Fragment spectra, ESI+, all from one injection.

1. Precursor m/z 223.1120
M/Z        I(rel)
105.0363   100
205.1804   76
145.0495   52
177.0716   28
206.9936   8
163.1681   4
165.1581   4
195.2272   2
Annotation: The ion is C16H15O+. A better scan would help confirm this. Much of the strong signal is not assigned to this ion. It comes off at 7.8 min.

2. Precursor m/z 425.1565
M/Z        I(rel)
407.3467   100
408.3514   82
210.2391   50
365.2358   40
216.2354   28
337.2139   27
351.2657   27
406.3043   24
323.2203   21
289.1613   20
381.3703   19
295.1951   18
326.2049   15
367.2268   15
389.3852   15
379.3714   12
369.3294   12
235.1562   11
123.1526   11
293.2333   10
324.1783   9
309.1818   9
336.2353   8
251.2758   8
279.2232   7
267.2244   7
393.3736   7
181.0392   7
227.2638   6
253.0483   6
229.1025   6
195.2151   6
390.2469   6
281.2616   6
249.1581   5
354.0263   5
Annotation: Ion formula probably C22H26NaO7+. It comes off at 7.7 min.

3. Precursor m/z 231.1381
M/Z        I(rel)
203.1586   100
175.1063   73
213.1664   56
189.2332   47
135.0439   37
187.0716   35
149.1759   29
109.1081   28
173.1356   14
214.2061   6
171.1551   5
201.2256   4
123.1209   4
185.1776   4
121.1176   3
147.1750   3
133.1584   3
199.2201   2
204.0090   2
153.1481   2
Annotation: The ion is C15H19O2+. A better scan would help confirm this. Much of the strong signal is not assigned to this ion. It comes off at 7.6 min.

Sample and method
Organism or sample type: Homo sapiens
Instrument: LTQ Orbitrap Velos
Sample: treatment: icMERS-CoV infection; method: lipidomics, positive mode, LC-MS/MS, LTQ Orbitrap Velos; time: 36 h; material: primary human airway epithelial cells; extract: MPLEx chloroform/methanol, lipid phase
Dataset: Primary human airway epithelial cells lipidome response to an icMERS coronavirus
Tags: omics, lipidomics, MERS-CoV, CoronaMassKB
